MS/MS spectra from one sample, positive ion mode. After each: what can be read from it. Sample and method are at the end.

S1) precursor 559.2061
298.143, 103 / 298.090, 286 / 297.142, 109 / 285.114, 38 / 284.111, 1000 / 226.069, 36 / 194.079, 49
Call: Candidate ion formulas, none certain: C29H32N2NaO8+ 0.16. RT = 0.5 min

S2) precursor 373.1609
373.160, 35 <C16H25N2O8+ precursor> / 355.150, 136 <C16H23N2O7+> / 337.140, 335 <C16H21N2O6+> / 325.141, 61 <C15H21N2O6+> / 307.130, 211 <C15H19N2O5+> / 291.135, 40 <C15H19N2O4+> / 279.135, 34 / 261.123, 52 <C14H17N2O3+> / 241.120, 65 <C11H17N2O4+> / 239.103, 56 <C11H15N2O4+> / 229.119, 1000 <C10H17N2O4+> / 220.060, 116 / 211.108, 74 <C10H15N2O3+> / 196.097, 36 / 195.113, 120 <C10H15N2O2+> / 192.066, 660 <C10H10NO3+> / 183.113, 621 <C9H15N2O2+> / 174.055, 31 / 164.071, 76 <C9H10NO2+> / 162.055, 56 <C9H8NO2+> / 130.086, 127 <C6H12NO2+> / 127.039, 57 <C6H7O3+> / 118.086, 248 <C5H12NO2+> / 109.028, 50 <C6H5O2+> / 97.029, 449 <C5H5O2+> / 84.045, 126 <C4H6NO+>
Call: Best ion formula, uncertain: C16H25N2O8+. Confidence 0.80. RT = 0.6 min

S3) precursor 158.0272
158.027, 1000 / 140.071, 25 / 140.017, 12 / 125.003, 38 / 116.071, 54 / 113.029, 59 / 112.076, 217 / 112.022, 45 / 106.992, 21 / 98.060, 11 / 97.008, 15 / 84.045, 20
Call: Best ion formula, uncertain: C6H8NO2S+. RT = 0.6 min

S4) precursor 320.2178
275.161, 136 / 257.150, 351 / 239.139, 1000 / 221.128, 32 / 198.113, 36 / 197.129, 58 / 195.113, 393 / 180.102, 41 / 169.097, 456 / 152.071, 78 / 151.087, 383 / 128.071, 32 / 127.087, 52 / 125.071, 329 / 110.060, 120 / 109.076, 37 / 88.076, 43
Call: Mass differences fit C2H7N to 275.161. Low-mass fragments fit 127.087 C6H11N2O+. RT = 0.7 min

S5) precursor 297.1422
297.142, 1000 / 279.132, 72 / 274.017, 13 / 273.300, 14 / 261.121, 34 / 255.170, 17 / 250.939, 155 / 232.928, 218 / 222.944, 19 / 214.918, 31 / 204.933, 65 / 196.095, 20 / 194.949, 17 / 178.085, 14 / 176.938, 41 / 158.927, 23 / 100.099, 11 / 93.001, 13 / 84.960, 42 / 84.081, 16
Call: The ion is C12H22N2NaO5+. Another ion of the same compound would help confirm this. RT = 0.7 min

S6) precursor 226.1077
226.108, 1000 <C11H16NO4+ precursor> / 208.097, 798 <C11H14NO3+> / 184.971, 48 / 162.007, 116 / 143.997, 46 / 84.960, 87
Call: Likely formula C11H15NO4 ([M+H]+, ion C11H16NO4+). Confidence 0.89. RT = 0.7 min

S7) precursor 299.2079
254.150, 1000 <C12H20N3O3+> / 212.140, 110 <C10H18N3O2+> / 195.113, 818 <C10H15N2O2+> / 194.129, 123 <C10H16N3O+> / 167.118, 34
Call: Best ion formula, uncertain: C14H27N4O3+. Confidence 0.70. RT = 0.7 min

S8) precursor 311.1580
311.158, 1000 <C13H24N2NaO5+ precursor> / 293.147, 251 <C13H22N2NaO4+> / 275.137, 147 / 249.121, 23 <C11H18N2NaO3+> / 247.143, 21 <C12H20N2NaO2+> / 210.110, 90 <C9H17NNaO3+> / 209.090, 11 <C8H14N2NaO3+> / 192.100, 33 <C9H15NNaO2+> / 191.080, 8 / 124.037, 15 <C4H7NNaO2+>
Call: Best ion formula, uncertain: C13H24N2NaO5+. Confidence 0.57. RT = 0.8 min

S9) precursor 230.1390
212.092, 375 / 184.097, 1000 <C9H14NO3+> / 166.086, 349 <C9H12NO2+> / 138.091, 484 <C8H12NO+> / 116.071, 57 <C5H10NO2+> / 100.076, 135 <C5H10NO+> / 91.112, 35 / 86.097, 47 <C5H12N+> / 85.048, 36 / 84.045, 56 <C4H6NO+>
Call: Likely formula C11H19NO4 ([M+H]+, ion C11H20NO4+). Confidence 0.87. RT = 0.9 min

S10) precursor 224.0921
206.081, 81 <C11H12NO3+> / 200.972, 31 / 188.071, 210 <C11H10NO2+> / 164.071, 213 <C9H10NO2+> / 160.076, 33 / 159.969, 53 / 155.975, 39 / 146.060, 48 <C9H8NO+> / 120.081, 145 <C8H10N+ phenylalanine immonium> / 118.065, 1000 <C8H8N+> / 113.964, 46 / 91.054, 43 <C7H7+ benzyl/tropylium>
Call: Likely 2-acetamido-3-hydroxy-3-phenylpropanoic acid, CC(=O)NC(C(=O)O)C(O)c1ccccc1 (C11H13NO4, [M+H]+). Confidence 0.74. RT = 1.0 min.
Ranked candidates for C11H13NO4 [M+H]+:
  2-acetamido-3-hydroxy-3-phenylpropanoic acid, CC(=O)NC(C(=O)O)C(O)c1ccccc1: 74%
  acetyl (2S)-2-amino-3-hydroxy-3-phenylpropanoate, CC(=O)OC(=O)C(N)C(O)c1ccccc1: 3%
  none of these: 23%

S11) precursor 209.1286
209.129, 1000 <C11H17N2O2+ precursor> / 153.066, 115 <C7H9N2O2+> / 145.000, 37 / 143.997, 121 / 126.990, 34 / 125.986, 37 / 125.071, 655 <C6H9N2O+> / 123.044, 27 <C7H7O2+> / 118.865, 20 / 105.142, 21 / 103.075, 48 <C5H11O2+> / 102.970, 65 / 89.060, 31 / 87.115, 22 / 84.960, 291
Call: Best ion formula, uncertain: C11H17N2O2+. Possibly formed in the source. Confidence 0.68. RT = 1.3 min

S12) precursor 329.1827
329.183, 189 <C14H25N4O5+ precursor> / 227.103, 81 <C10H15N2O4+> / 216.171, 68 <C10H22N3O2+> / 199.108, 586 <C9H15N2O3+> / 183.112, 41 <C9H15N2O2+> / 181.097, 53 <C9H13N2O2+> / 171.113, 66 <C8H15N2O2+> / 155.118, 90 <C8H15N2O+> / 153.102, 104 <C8H13N2O+> / 131.045, 97 <C4H7N2O3+> / 126.092, 242 <C7H12NO+> / 103.087, 948 <C4H11N2O+> / 98.096, 37 / 86.096, 131 <C5H12N+> / 86.060, 1000 <C4H8NO+>
Call: Likely formula C14H24N4O5 ([M+H]+, ion C14H25N4O5+). Confidence 0.79. RT = 1.4 min

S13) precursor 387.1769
369.166, 79 <C17H25N2O7+> / 351.156, 289 <C17H23N2O6+> / 339.157, 55 <C16H23N2O6+> / 321.145, 305 <C16H21N2O5+> / 305.150, 42 <C16H21N2O4+> / 275.139, 66 <C15H19N2O3+> / 255.134, 56 <C12H19N2O4+> / 253.118, 90 <C12H17N2O4+> / 243.134, 1000 <C11H19N2O4+> / 225.124, 55 <C11H17N2O3+> / 220.061, 111 / 210.112, 48 <C11H16NO3+> / 209.128, 97 <C11H17N2O2+> / 197.129, 535 <C10H17N2O2+> / 192.066, 628 <C10H10NO3+> / 164.107, 42 <C10H14NO+> / 164.071, 128 <C9H10NO2+> / 162.055, 58 <C9H8NO2+> / 144.102, 80 <C7H14NO2+> / 132.102, 275 <C6H14NO2+> / 129.066, 50 <C5H9N2O2+> / 127.039, 54 <C6H7O3+> / 109.029, 50 <C6H5O2+> / 97.029, 432 <C5H5O2+> / 88.039, 30 / 86.097, 209 <C5H12N+> / 84.045, 141 <C4H6NO+>
Call: Best ion formula, uncertain: C17H27N2O8+. Confidence 0.64. RT = 1.5 min

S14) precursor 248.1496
185.081, 41 <C9H13O4+> / 171.065, 1000 <C8H11O4+> / 167.070, 46 <C9H11O3+> / 153.055, 36 / 143.034, 101 / 141.055, 73 / 129.018, 116 <C5H5O4+> / 117.055, 76 <C5H9O3+> / 111.044, 38 / 99.044, 34 / 85.029, 32
Call: Best ion formula, uncertain: C11H22NO5+. Confidence 0.81. RT = 1.5 min

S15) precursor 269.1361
269.136, 1000 <C12H22NaO5+ precursor> / 251.126, 142 <C12H20NaO4+> / 236.958, 16 / 230.102, 13 / 225.110, 108 <C10H18NaO4+> / 207.099, 37 <C10H16NaO3+> / 206.100, 16 / 199.044, 14 / 95.038, 13
Call: Best ion formula, uncertain: C12H22NaO5+. Confidence 0.67. RT = 1.5 min

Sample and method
Organism: Bacillus subtilis
Acquired on: Q Exactive
Data set: Bacillus-Fungus interaction IV
